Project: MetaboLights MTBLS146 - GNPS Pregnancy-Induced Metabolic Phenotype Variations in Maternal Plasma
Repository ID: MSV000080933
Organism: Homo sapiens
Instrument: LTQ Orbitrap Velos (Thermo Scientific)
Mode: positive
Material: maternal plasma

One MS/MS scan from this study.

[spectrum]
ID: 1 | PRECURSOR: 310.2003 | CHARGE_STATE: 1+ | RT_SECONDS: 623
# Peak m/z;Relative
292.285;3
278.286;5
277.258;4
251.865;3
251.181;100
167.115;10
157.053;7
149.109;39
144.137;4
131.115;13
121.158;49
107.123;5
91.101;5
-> Ion formula probably C15H29NNaO4+. Another ion of the same compound would help confirm this. Much of the strong signal is not assigned to this ion.
